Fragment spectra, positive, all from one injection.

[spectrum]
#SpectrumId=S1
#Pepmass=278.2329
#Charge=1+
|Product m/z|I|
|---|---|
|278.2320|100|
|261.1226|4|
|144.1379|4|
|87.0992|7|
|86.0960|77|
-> Tentative composition C14H32NO4+. (p = 0.68). tR 195 s.

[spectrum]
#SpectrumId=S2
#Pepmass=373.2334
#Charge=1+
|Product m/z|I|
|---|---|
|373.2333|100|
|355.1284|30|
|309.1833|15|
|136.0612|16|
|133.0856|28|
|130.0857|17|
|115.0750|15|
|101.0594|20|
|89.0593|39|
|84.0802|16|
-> Tentative composition C18H33N2O6+. This scan alone may not settle the call. (p = 0.80). tR 195 s.

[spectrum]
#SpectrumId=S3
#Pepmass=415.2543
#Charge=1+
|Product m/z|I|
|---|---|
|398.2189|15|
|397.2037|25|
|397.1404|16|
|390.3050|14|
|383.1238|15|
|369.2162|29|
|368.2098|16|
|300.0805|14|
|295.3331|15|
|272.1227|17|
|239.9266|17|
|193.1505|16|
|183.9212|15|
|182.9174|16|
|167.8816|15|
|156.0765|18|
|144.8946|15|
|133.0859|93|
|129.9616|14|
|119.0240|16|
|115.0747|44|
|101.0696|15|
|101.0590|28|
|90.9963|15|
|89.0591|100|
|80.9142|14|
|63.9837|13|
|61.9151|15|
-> [M+H]+ of C18H38O10; best candidate, uncertain: Nonaethylene glycol, OCCOCCOCCOCCOCCOCCOCCOCCOCCO. tR 186 s.

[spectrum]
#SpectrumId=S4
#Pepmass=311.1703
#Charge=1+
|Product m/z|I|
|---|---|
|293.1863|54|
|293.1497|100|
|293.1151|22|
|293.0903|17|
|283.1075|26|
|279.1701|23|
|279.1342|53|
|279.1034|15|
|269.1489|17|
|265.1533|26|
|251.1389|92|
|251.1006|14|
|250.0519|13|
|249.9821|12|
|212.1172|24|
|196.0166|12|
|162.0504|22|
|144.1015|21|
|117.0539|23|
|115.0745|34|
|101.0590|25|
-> Fragments with one fitting formula: 144.1015 C7H14NO2+, 117.0539 C5H9O3+, 115.0745 C6H11O2+, 101.0590 C5H9O2+. No confident formula. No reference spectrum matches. tR 204 s.

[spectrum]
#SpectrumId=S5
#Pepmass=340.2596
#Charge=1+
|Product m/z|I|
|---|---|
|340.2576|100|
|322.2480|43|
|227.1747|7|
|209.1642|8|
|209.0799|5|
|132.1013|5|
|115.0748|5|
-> Precursor loses H2O to 322.2480. [M+H]+ of C18H33N3O3, probably O=C1CCCCCNC(=O)CCCCCNC(=O)CCCCCN1. (p = 0.73). tR 201 s.
Ranked candidates for C18H33N3O3 [M+H]+: 0.73 O=C1CCCCCNC(=O)CCCCCNC(=O)CCCCCN1; 0.27 something else

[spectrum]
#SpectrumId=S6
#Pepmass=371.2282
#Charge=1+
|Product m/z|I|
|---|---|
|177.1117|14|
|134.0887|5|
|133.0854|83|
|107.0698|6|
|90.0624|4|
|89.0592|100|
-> [M+H]+ of C16H34O9; best candidate, uncertain: Octaethylene glycol, OCCOCCOCCOCCOCCOCCOCCOCCO. Likely class: Organooxygen compounds. (p = 0.57). tR 193 s.
Ranked candidates for C16H34O9 [M+H]+: 0.57 Octaethylene glycol, OCCOCCOCCOCCOCCOCCOCCOCCO; 0.43 something else

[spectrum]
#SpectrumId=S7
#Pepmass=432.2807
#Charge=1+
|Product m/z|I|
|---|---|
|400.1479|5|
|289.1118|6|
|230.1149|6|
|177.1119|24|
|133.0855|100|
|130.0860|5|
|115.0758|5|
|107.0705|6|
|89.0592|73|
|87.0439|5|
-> [M+NH4]+ of C18H38O10, probably Nonaethylene glycol, OCCOCCOCCOCCOCCOCCOCCOCCOCCO. Likely class: Organooxygen compounds. (p = 0.84). tR 187 s.
Ranked candidates for C18H38O10 [M+NH4]+: 0.84 Nonaethylene glycol, OCCOCCOCCOCCOCCOCCOCCOCCOCCO; 0.16 something else

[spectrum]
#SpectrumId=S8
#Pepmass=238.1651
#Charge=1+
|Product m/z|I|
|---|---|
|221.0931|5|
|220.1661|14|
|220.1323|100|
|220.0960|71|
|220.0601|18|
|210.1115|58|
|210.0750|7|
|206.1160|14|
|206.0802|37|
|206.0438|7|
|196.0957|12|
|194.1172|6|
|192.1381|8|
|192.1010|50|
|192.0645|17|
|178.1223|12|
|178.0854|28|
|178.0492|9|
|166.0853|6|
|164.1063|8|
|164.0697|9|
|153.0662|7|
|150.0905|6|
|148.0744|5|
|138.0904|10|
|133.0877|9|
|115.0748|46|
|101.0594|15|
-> Fragments with one fitting formula: 164.1063 C10H14NO+. No confident formula. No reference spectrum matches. tR 184 s.

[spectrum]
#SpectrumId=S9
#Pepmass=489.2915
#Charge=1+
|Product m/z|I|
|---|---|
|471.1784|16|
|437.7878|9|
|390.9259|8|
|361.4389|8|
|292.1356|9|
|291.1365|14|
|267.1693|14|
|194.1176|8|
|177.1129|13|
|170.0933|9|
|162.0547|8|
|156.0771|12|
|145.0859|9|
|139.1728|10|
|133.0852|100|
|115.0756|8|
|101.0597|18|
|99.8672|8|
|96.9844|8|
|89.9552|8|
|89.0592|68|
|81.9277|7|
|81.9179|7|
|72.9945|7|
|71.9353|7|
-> Ion C21H45O12+, likely [M+H]+ of C21H44O12; structure open. This scan alone may not settle the call. (p = 0.90). tR 206 s.

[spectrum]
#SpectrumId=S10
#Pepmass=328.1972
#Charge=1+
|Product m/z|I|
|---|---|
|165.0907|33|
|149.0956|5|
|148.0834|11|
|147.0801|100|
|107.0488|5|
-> Ion C13H30NO8+, likely [M+NH4]+ of C13H26O8; structure open. This scan alone may not settle the call. (p = 0.87). tR 203 s.

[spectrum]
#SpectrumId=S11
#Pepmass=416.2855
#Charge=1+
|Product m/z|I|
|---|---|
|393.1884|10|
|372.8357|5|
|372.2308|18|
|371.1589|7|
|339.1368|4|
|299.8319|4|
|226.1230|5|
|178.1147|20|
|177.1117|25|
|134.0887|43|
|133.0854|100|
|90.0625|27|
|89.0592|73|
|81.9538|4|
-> Ion C18H42NO9+, likely [M+NH4]+ of C18H38O9; structure open. (p = 0.78). tR 193 s.
Ranked candidates for C18H38O9 [M+NH4]+: 0.48 3,6,9,12,15,18,21,24-octaoxahexacosan-1-ol, CCOCCOCCOCCOCCOCCOCCOCCOCCO; 0.06 OCCOCCOCCOCCCCOCCOCCOCCOCCO; 0.46 something else

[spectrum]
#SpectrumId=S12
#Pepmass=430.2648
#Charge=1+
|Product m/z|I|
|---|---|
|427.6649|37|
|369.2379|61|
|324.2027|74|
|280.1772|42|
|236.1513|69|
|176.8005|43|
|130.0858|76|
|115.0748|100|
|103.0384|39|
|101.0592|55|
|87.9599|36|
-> Ion formula C18H40NO10+; adduct and structure open. This scan alone may not settle the call. tR 198 s.

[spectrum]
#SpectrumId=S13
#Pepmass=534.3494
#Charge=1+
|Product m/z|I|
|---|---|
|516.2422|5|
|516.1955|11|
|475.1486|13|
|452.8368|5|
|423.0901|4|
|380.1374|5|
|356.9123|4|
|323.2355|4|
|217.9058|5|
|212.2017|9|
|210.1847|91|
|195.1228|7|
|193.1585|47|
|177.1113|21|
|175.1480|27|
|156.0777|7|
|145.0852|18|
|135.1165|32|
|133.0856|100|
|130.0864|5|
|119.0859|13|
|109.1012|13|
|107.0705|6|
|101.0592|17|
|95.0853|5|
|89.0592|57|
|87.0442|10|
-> Ion formula C23H52NO12+; adduct and structure open. This scan alone may not settle the call. (p = 0.93). tR 205 s.

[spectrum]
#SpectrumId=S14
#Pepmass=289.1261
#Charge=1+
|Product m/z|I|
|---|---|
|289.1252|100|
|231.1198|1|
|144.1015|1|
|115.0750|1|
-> Tentative composition C11H22NaO7+. (p = 0.80). tR 182 s.

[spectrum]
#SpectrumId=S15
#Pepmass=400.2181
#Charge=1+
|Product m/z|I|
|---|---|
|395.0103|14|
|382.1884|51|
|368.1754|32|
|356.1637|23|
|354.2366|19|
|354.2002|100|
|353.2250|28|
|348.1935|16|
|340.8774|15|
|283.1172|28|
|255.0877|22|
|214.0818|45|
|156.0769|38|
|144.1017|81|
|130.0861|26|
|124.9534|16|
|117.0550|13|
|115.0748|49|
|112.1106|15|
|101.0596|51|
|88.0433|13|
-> Fragments with one fitting formula: 144.1017 C7H14NO2+, 130.0861 C6H12NO2+, 115.0748 C6H11O2+, 101.0596 C5H9O2+. No confident formula. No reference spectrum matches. tR 184 s.

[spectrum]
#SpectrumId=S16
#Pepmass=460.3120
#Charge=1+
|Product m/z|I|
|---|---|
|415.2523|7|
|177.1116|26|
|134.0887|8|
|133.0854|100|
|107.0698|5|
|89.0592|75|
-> [M+NH4]+ of C20H42O10; best candidate, uncertain: PEG-10EO, CCOCCOCCOCCOCCOCCOCCOCCOCCOCCO. Likely class: Organooxygen compounds. (p = 0.55). tR 208 s.
Ranked candidates for C20H42O10 [M+NH4]+: 0.55 PEG-10EO, CCOCCOCCOCCOCCOCCOCCOCCOCCOCCO; 0.45 something else

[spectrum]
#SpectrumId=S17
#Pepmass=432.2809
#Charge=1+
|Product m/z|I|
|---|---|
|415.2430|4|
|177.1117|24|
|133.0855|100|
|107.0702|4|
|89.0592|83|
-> [M+NH4]+ of C18H38O10, probably Nonaethylene glycol, OCCOCCOCCOCCOCCOCCOCCOCCOCCO. Likely class: Organooxygen compounds. (p = 0.87). tR 208 s.
Ranked candidates for C18H38O10 [M+NH4]+: 0.87 Nonaethylene glycol, OCCOCCOCCOCCOCCOCCOCCOCCOCCO; 0.13 something else

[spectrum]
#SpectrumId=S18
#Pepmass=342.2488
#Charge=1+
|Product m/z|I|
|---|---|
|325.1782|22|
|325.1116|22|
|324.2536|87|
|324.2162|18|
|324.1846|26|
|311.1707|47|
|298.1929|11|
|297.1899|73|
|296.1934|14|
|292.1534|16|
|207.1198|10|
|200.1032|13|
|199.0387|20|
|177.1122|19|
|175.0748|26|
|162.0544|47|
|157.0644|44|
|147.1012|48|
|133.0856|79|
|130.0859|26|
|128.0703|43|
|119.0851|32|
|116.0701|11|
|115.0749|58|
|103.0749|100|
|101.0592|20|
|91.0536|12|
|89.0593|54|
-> Precursor loses C2H7N to 297.1899. Tentative composition C15H36NO7+. This scan alone may not settle the call. (p = 0.79). tR 199 s.

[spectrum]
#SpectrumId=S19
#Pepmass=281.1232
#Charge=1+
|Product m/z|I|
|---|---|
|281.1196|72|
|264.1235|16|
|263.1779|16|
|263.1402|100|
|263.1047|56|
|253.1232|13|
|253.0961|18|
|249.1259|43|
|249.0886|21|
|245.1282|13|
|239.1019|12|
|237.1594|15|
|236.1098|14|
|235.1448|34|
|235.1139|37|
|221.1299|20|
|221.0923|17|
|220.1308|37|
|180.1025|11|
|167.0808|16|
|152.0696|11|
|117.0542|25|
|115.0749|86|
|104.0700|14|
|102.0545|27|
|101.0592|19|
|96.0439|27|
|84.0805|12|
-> Precursor loses C6H12O6 to 101.0592. Fragments with one fitting formula: 167.0808 C8H11N2O2+, 117.0542 C5H9O3+, 115.0749 C6H11O2+, 104.0700 C4H10NO2+, 102.0545 C4H8NO2+, 101.0592 C5H9O2+, 96.0439 C5H6NO+, 84.0805 C5H10N+. No confident formula. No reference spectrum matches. tR 186 s.

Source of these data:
Source given for the study: environmental samples
Acquired on: LTQ Orbitrap Elite
Sample: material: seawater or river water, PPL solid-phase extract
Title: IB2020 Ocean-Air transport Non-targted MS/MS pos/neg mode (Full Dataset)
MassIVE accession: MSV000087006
